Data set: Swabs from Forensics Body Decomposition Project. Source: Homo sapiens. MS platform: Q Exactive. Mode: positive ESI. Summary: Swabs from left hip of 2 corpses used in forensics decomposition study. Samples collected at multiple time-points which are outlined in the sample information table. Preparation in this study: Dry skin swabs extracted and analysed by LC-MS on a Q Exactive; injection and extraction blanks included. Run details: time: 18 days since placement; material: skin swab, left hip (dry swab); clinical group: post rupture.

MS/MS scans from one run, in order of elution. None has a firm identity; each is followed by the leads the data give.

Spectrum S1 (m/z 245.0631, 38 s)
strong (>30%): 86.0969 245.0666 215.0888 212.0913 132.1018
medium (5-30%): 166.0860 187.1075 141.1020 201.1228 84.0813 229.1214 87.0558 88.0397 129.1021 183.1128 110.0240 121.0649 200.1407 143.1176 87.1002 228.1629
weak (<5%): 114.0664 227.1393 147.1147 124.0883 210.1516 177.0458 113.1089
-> Small ions: 121.0649 C8H9O+, 110.0240 C5H4NO2+, 88.0397 C3H6NO2+, 87.0558 C3H7N2O+. Formula: undetermined. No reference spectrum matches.

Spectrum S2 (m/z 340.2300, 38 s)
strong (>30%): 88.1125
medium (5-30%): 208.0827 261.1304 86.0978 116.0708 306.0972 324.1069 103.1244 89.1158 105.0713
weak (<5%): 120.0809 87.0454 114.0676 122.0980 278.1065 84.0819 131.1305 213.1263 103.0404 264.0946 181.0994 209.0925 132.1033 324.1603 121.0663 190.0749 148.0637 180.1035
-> Small ions: 116.0708 C5H10NO2+, 88.1125 C5H14N+. Formula: undetermined. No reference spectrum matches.

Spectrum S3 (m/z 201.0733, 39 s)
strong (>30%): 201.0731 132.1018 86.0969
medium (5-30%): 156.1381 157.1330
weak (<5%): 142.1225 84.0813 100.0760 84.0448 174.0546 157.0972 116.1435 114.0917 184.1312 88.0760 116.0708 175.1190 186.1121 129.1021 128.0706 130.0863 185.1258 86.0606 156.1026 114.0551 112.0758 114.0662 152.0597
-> Small ions: 84.0448 C4H6NO+. Formula: undetermined. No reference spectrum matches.

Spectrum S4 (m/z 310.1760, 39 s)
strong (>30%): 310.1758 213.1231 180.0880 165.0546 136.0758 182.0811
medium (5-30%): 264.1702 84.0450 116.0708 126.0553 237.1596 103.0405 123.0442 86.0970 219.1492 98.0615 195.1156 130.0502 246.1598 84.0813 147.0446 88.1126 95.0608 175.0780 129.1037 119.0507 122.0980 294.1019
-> Tentatively Pro-Pro-Pro, O=C(O)C1CCCN1C(=O)C1CCCN1C(=O)C1CCCN1 or a related isomer (C15H23N3O4, [M+H]+). (p = 0.50).
Possible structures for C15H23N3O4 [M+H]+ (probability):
- 39% Pro-Pro-Pro, O=C(O)C1CCCN1C(=O)C1CCCN1C(=O)C1CCCN1
- 5% H-Lys-Tyr-OH, NCCCCC(N)C(=O)NC(Cc1ccc(O)cc1)C(=O)O
- 56% something else
Assigned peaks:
- 84.0450 C4H6NO+
- 84.0813 C5H10N+
- 86.0970 C5H12N+
- 88.1126 C5H14N+
- 95.0608 C5H7N2+
- 116.0708 C5H10NO2+
- 123.0442 C7H7O2+
- 126.0553 C6H8NO2+
- 130.0502 C5H8NO3+
- 136.0758 C8H10NO+
- 147.0446 C9H7O2+
- 165.0546 C9H9O3+
- 182.0811 C9H12NO3+
- 213.1231 C10H17N2O3+ loss of C5H7NO
- 219.1492 C13H19N2O+ loss of C2H5NO3
- 237.1596 C13H21N2O2+ loss of C2H3NO2
- 246.1598 C14H20N3O+ loss of CH2O2 + H2O
- 264.1702 C14H22N3O2+ loss of CH2O2
- 310.1758 C15H24N3O4+ (precursor)

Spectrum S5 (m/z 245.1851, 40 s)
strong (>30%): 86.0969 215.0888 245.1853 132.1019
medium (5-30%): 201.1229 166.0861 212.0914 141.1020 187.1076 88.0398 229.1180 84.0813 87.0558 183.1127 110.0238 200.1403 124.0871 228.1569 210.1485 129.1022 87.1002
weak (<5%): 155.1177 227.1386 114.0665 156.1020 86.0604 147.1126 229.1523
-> Ion C12H25N2O3+, likely [M+H]+ of C12H24N2O3; structure open. Likely class: Carboxylic acids and derivatives. (p = 0.88).
Possible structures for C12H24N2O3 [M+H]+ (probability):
- 21% Leucylleucine, CC(C)CC(N)C(=O)NC(CC(C)C)C(=O)O
- 4% H-Leu-Ile-OH, CCC(C)C(NC(=O)C(N)CC(C)C)C(=O)O
- 75% something else
Assigned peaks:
- 84.0813 C5H10N+
- 86.0969 C5H12N+
- 87.0558 C3H7N2O+
- 88.0398 C3H6NO2+
- 110.0238 C5H4NO2+
- 129.1022 C6H13N2O+
- 132.1019 C6H14NO2+
- 141.1020 C7H13N2O+
- 183.1127 C9H15N2O2+ loss of C3H10O
- 187.1076 C8H15N2O3+ loss of C4H10
- 201.1229 C9H17N2O3+ loss of C3H8
- 210.1485 C12H20NO2+ loss of H2O + NH3
- 245.1853 C12H25N2O3+ (precursor)

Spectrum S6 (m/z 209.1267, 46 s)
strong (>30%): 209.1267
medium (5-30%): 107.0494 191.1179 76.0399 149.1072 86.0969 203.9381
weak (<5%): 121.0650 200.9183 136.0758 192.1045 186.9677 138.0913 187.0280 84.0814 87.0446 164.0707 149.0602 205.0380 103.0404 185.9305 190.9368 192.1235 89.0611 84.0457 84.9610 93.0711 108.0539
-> [M+Na]+ of C9H18N2O2, probably N-(5-acetamidopentyl)acetamide, CC(=O)NCCCCCNC(C)=O. Likely class: Carboxylic acids and derivatives. Another ion of the same compound would help confirm this. (p = 0.81).
Assigned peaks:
- 76.0399 C2H6NO2+
- 84.0814 C5H10N+
- 86.0969 C5H12N+
- 87.0446 C4H7O2+
- 107.0494 C7H7O+
- 121.0650 C8H9O+ loss of CH9N2NaO
- 136.0758 C8H10NO+ loss of CH8NNaO
- 138.0913 C8H12NO+ loss of CH6NNaO
- 149.1072 C9H13N2+ loss of H5NaO2
- 209.1267 C9H18N2NaO2+ (precursor)

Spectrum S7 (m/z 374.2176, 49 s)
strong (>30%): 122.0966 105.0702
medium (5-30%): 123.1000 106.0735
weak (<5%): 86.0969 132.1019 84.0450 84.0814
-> Small ions: 122.0966 C8H12N+, 105.0702 C8H9+. Formula candidates: C18H32NO7+ 0.74. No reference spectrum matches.

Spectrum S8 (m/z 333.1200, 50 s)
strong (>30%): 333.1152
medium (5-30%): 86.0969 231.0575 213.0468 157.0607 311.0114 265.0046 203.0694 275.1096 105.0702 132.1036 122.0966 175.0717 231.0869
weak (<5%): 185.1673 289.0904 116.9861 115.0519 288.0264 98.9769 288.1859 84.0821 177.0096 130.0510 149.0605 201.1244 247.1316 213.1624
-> Small ions: 157.0607 C6H9N2O3+, 122.0966 C8H12N+, 105.0702 C8H9+, 86.0969 C5H12N+. Possible markers: 86.0969 (leucine or isoleucine immonium). Formula: undetermined. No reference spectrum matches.

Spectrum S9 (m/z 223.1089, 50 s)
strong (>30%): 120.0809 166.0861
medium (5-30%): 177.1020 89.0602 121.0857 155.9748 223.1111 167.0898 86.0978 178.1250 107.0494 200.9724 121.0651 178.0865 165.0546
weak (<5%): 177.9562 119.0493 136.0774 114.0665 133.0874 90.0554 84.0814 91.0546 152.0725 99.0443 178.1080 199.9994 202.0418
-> Ion C11H15N2O3+, likely [M+H]+ of C11H14N2O3; structure open. (p = 0.77).
Possible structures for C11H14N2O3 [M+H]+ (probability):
- 11% Glycyl-phenylalanine, NCC(=O)NC(Cc1ccccc1)C(=O)O
- 89% something else
Assigned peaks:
- 84.0814 C5H10N+
- 90.0554 C3H8NO2+
- 107.0494 C7H7O+
- 119.0493 C8H7O+
- 120.0809 C8H10N+
- 121.0651 C8H9O+
- 165.0546 C9H9O3+ loss of C2H6N2
- 166.0861 C9H12NO2+ loss of C2H3NO
- 177.1020 C10H13N2O+ loss of CH2O2
- 178.0865 C10H12NO2+ loss of CH3NO

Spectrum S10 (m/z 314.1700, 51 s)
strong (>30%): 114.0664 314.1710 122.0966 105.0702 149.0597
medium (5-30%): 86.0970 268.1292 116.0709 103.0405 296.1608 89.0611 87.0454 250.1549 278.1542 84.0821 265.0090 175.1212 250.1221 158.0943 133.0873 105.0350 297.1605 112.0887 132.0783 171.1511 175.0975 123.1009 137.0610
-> Tentative composition C14H24N3O5+. The call may need more than this one scan. (p = 0.71).
Possible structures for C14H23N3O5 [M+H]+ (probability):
- 45% Thr-Pro-Pro, CC(O)C(N)C(=O)N1CCCC1C(=O)N1CCCC1C(=O)O
- 55% something else
Assigned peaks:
- 86.0970 C5H12N+
- 105.0702 C8H9+
- 114.0664 C4H8N3O+
- 122.0966 C8H12N+
- 149.0597 C9H9O2+
- 175.0975 C8H15O4+
- 250.1549 C13H20N3O2+ loss of CH2O2 + H2O
- 268.1292 C12H18N3O4+ loss of C2H6O
- 296.1608 C14H22N3O4+ loss of H2O
- 314.1710 C14H24N3O5+ (precursor)

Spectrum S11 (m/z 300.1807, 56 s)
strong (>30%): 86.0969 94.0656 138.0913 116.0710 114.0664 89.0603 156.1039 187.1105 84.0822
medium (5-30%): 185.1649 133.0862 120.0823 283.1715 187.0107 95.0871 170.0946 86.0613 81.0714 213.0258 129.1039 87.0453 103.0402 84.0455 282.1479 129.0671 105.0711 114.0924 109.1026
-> Formula candidates: C15H26NO5+ 0.51. Under C15H26NO5+: main product ions: 138.0913 C8H12NO+, 116.0710 C5H10NO2+, 114.0924 C6H12NO+, 94.0656 C6H8N+, 89.0603 C4H9O2+, 86.0969 C5H12N+, 84.0455 C4H6NO+. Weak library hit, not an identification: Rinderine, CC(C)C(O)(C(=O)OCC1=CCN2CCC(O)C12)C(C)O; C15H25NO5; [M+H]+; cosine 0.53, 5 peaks.

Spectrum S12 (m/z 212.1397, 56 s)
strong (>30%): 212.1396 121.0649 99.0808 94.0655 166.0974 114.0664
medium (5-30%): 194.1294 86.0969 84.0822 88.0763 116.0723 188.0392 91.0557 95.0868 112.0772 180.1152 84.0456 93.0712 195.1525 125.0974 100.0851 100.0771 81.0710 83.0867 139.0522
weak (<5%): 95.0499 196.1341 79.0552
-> Neutral losses: H2O to 194.1294, C2H6O to 166.0974. Formula candidates: C10H18N3O2+ 0.58; C8H23NO3P+ 0.41. Under C10H18N3O2+: fragments: 194.1294 C10H16N3O+, 166.0974 C8H12N3O+, 121.0649 C8H9O+, 114.0664 C4H8N3O+, 99.0808 C6H11O+, 95.0499 C6H7O+, 94.0655 C6H8N+, 88.0763 C4H10NO+, 86.0969 C5H12N+, 79.0552 C6H7+. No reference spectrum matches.

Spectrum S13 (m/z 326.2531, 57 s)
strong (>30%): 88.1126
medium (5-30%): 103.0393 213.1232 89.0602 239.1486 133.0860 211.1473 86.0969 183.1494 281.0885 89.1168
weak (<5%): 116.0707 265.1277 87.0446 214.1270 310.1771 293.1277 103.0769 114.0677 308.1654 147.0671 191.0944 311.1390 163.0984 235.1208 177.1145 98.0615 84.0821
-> Tentative composition C15H36NO6+. The call may need more than this one scan. (p = 0.76).
Assigned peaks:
- 89.0602 C4H9O2+
- 103.0393 C4H7O3+
- 239.1486 C10H23O6+ loss of C5H13N

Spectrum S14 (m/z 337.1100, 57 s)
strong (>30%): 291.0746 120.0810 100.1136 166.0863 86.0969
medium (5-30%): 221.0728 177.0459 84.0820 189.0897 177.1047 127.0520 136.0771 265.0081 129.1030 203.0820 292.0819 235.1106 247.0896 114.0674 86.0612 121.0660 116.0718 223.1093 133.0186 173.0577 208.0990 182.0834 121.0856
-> Small ions: 129.1030 C6H13N2O+, 120.0810 C8H10N+, 86.0969 C5H12N+. Possible markers: 120.0810 (phenylalanine immonium), 86.0969 (leucine or isoleucine immonium). Formula: undetermined. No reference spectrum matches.

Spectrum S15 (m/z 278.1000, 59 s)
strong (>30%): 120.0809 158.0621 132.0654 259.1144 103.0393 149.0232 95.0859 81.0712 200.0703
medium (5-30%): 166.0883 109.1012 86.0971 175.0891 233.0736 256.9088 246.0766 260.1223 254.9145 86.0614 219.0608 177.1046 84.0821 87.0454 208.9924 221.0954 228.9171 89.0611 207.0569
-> Small ions: 132.0654 C5H10NO3+, 120.0809 C8H10N+, 109.1012 C8H13+, 103.0393 C4H7O3+, 95.0859 C7H11+, 86.0971 C5H12N+. Possible markers: 120.0809 (phenylalanine immonium), 86.0971 (leucine or isoleucine immonium). Formula: undetermined. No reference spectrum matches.

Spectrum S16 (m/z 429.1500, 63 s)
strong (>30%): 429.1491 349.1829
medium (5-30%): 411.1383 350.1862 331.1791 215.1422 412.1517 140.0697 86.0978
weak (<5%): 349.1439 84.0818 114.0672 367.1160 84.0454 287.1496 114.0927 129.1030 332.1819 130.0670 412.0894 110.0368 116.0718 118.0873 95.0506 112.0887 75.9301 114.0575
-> Ion C14H31NaO11P+, likely [M+Na]+ of C14H31O11P; structure open. Another ion of the same compound would help confirm this. (p = 0.76).
Assigned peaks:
- 349.1829 C14H30NaO8+ loss of HPO3
- 411.1383 C14H29NaO10P+ loss of H2O
- 429.1491 C14H31NaO11P+ (precursor)

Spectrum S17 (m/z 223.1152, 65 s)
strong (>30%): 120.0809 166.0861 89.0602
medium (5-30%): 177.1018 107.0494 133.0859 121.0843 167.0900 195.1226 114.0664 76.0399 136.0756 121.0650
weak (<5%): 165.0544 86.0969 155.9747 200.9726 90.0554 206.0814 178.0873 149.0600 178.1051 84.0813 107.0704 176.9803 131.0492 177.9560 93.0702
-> Ion C12H16NO3+, likely [M+H]+ of C12H15NO3; structure open. Likely class: Carboxylic acids and derivatives. The selected precursor is its M+1 isotope peak. (p = 0.88)

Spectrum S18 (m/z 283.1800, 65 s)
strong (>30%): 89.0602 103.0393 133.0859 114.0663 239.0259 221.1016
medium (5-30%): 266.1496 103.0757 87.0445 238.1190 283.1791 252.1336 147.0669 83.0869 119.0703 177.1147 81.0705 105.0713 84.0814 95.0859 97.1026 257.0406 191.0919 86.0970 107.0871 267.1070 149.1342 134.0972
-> Small ions: 134.0972 C9H12N+, 119.0703 C5H11O3+, 103.0757 C5H11O2+, 95.0859 C7H11+, 89.0602 C4H9O2+, 86.0970 C5H12N+, 84.0814 C5H10N+, 81.0705 C6H9+. Possible markers: 89.0602 (polyethylene glycol unit). Formula candidates: C10H27N4O3S+ 0.42. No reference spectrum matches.

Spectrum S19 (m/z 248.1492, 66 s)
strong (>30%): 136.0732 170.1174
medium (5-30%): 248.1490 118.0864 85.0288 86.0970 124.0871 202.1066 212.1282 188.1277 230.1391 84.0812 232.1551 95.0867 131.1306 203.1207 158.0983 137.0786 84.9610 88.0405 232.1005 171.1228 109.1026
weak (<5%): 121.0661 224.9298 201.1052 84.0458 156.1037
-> Tentative composition C11H22NO5+. (p = 0.60).
Assigned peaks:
- 84.0812 C5H10N+
- 85.0288 C4H5O2+
- 86.0970 C5H12N+
- 118.0864 C5H12NO2+
- 170.1174 C9H16NO2+ loss of C2H6O3
- 188.1277 C9H18NO3+ loss of C2H4O2
- 212.1282 C11H18NO3+ loss of 2 H2O
- 230.1391 C11H20NO4+ loss of H2O
- 248.1490 C11H22NO5+ (precursor)
